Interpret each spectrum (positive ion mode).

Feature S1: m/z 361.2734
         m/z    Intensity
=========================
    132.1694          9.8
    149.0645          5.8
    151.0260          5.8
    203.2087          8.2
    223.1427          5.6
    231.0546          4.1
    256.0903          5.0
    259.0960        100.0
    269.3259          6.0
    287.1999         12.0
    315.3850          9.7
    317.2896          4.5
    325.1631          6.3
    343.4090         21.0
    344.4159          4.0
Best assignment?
Best ion formula, uncertain: C23H37O3+. Some main peaks are unassigned, so the spectrum may be mixed. Observed at 967 s.

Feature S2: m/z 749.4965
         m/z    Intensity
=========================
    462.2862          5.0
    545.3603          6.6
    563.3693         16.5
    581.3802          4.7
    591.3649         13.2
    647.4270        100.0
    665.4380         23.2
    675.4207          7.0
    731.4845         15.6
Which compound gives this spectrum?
Losses from the precursor: H2O to 731.4845. Tentative formulas, best first: C44H70NaO8+, score 0.51; C41H69N2O10+, score 0.10. The first would be C44H70O8 as [M+Na]+. Assuming C44H70NaO8+: peaks explained: 731.4845 C44H68NaO7+, 675.4207 C40H60NaO7+, 647.4270 C39H60NaO6+, 591.3649 C35H52NaO6+, 581.3802 C34H54NaO6+, 563.3693 C34H52NaO5+, 545.3603 C34H50NaO4+. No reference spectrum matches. Observed at 945 s.

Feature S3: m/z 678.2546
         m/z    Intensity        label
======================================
    133.0858         18.7   C6H13O3+
    149.0232         60.9    C8H5O3+
    165.0903          4.7  C10H13O2+
    184.0737          5.4
    193.0494         25.0   C10H9O4+
    199.0754         15.9  C13H11O2+
    217.0853         11.9  C13H13O3+
    235.0965         18.0  C13H15O4+
    247.2053         13.1   C17H27O+
    291.2315         19.9  C19H31O2+
    341.0663         12.5  C18H13O7+
    359.0752          9.0  C18H15O8+
    401.1238         11.9  C21H21O8+
    427.1389          9.8  C23H23O8+
    575.1522         17.3 C31H27O11+
    661.2277        100.0 C36H37O12+ (loss of NH3)
What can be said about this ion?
Ion C36H40NO12+, likely [M+NH4]+ of C36H36O12; structure open. Observed at 961 s.
Possible structures for C36H36O12 [M+NH4]+ (probability): CC1(C)COC(=O)c2ccc(cc2)C(=O)OCCOC(=O)c2ccc(cc2)C(=O)OCC(C)(C)COC(=O)c2ccc(cc2)C(=O)OC1 (in silico), p=0.06 | CC1(C)COC(=O)c2cccc(c2)C(=O)OCCOC(=O)c2cccc(c2)C(=O)OCC(C)(C)COC(=O)c2cccc(c2)C(=O)OC1 (in silico), p=0.05 | not listed, p=0.89

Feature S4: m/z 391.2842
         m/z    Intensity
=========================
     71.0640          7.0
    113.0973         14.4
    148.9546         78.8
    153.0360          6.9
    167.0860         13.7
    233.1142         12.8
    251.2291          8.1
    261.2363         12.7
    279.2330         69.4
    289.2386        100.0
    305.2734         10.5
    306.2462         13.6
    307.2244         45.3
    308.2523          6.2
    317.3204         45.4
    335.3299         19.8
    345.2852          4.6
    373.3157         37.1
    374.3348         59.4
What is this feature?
Best ion formula, uncertain: C24H39O4+. Some main peaks are unassigned, so the spectrum may be mixed. Observed at 657 s.

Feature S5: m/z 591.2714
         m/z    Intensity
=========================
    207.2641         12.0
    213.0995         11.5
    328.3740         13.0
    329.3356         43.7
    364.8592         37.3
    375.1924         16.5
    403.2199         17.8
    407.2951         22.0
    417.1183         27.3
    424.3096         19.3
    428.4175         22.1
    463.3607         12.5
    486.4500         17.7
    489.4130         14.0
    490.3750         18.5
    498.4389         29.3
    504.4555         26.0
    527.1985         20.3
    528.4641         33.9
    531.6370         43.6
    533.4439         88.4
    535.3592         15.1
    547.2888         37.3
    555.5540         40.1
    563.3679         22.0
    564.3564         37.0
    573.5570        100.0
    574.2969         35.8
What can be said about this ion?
Best ion formula, uncertain: C36H40NaO6+. This ion alone may not settle the call. Some main peaks are unassigned, so the spectrum may be mixed. Observed at 739 s.

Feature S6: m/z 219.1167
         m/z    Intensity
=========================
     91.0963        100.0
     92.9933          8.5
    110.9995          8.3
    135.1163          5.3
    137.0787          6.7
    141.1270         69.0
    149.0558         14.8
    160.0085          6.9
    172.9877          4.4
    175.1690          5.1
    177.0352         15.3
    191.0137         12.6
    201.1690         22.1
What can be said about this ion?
Small ions: 141.1270 C9H17O+. No confident formula. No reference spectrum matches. Observed at 863 s.

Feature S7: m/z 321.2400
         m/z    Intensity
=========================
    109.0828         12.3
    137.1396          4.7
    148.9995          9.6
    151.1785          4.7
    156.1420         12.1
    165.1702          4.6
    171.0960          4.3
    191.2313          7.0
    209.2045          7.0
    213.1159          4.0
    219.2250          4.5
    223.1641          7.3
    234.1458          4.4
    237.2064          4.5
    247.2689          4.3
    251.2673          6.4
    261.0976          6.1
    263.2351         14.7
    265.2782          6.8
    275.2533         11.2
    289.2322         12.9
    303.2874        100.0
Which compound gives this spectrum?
Best ion formula, uncertain: C18H34NaO3+. This scan alone may not settle the call. Some main peaks are unassigned, so the spectrum may be mixed. Observed at 857 s.

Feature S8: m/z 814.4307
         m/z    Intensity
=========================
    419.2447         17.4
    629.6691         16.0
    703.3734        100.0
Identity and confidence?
Ion formula C51H60NO8+; adduct and structure open. This scan alone may not settle the call. Observed at 1026 s.

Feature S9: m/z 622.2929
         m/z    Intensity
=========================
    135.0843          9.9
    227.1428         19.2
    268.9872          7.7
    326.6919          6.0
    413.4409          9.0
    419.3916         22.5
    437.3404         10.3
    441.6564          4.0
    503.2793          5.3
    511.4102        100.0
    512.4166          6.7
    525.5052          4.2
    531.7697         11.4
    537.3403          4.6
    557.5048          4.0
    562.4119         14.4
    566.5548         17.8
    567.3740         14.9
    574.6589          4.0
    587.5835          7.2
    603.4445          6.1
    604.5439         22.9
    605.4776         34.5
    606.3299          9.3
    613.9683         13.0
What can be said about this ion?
Ion formula C36H45ClNO6+; adduct and structure open. This scan alone may not settle the call. Some main peaks are unassigned, so the spectrum may be mixed. Observed at 840 s.

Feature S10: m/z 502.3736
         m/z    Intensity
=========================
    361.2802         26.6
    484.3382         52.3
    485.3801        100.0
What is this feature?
Ion formula C27H52NO7+; adduct and structure open. This scan alone may not settle the call. Some main peaks are unassigned, so the spectrum may be mixed. Observed at 1000 s.

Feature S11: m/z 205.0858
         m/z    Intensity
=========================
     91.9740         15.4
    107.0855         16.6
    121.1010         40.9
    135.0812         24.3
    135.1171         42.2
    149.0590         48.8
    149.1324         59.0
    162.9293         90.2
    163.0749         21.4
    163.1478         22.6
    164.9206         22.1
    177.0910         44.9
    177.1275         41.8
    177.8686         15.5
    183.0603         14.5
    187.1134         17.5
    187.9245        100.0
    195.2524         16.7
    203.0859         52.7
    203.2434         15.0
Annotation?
Best ion formula, uncertain: C12H13O3+. This scan alone may not settle the call. Observed at 807 s.

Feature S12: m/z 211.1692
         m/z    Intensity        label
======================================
     91.0542          4.0      C7H7+
     94.0644          4.4
     95.0850          7.8     C7H11+
    109.1009         16.4     C8H13+
    119.0490         20.5
    119.0604          9.5
    119.9054          2.6
    123.0800          4.5 C8H11O+ (loss of C5H12O)
    123.1168         11.4 C9H15+ (loss of C4H8O2)
    127.0755          9.1 C7H11O2+ (loss of C6H12)
    137.0947          5.1
    141.0919          5.9 C8H13O2+ (loss of C5H10)
    151.1117          8.0 C10H15O+ (loss of C3H8O)
    165.1634         19.1 C12H21+ (loss of CH2O2)
    192.2328          3.2
    193.1216          5.8
    193.1595          6.0 C13H21O+ (loss of H2O)
    193.1956          2.3
    195.0918          6.5
    211.1690        100.0  precursor
Identity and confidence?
Ion C13H23O2+, likely [M+H]+ of C13H22O2; structure open. This scan alone may not settle the call. Observed at 695 s.
Possible structures for C13H22O2 [M+H]+ (probability): 2-heptyl-3,4-dimethyl-2H-furan-5-one, CCCCCCCC1OC(=O)C(C)=C1C, p=0.15 | 5-methyl-3-(5-methylheptyl)furan-2(5H)-one, CCC(C)CCCCC1=CC(C)OC1=O, p=0.04 | 3-nonylideneoxolan-2-one, CCCCCCCCC=C1CCOC1=O, p=0.03 | not listed, p=0.78

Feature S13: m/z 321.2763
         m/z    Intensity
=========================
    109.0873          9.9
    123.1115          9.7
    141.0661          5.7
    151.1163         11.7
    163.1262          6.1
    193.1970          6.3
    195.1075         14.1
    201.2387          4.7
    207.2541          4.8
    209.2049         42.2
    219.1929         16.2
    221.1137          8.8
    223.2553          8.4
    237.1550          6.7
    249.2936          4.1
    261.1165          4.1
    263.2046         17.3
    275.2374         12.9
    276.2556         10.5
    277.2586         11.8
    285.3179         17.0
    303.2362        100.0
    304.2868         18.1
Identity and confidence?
Losses from the precursor: CH3NO to 276.2556. No confident formula. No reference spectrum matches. Observed at 1012 s.

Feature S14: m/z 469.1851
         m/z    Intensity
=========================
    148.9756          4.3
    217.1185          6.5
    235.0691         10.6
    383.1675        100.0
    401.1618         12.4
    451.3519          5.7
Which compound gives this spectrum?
Best ion formula, uncertain: C26H29O8+. This ion alone may not settle the call. Observed at 710 s.

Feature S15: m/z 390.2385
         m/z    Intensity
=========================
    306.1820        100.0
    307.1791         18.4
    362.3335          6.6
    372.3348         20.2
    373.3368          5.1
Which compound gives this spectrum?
Tentative formulas, best first: C21H32N3O4+, score 0.20. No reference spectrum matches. Observed at 659 s.

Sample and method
Source: Homo sapiens
MS platform: LTQ Orbitrap Velos
Study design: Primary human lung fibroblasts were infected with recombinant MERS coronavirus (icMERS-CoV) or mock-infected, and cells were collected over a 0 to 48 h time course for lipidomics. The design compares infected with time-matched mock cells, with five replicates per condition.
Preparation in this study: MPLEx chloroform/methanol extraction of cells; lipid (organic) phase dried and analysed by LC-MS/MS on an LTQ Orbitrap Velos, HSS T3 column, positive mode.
Method: lipidomics LC-MS/MS, positive mode, HSS T3, LTQ Orbitrap Velos
Material: primary lung fibroblasts
Time: 24 h
Treatment: mock infection (no virus)
Study: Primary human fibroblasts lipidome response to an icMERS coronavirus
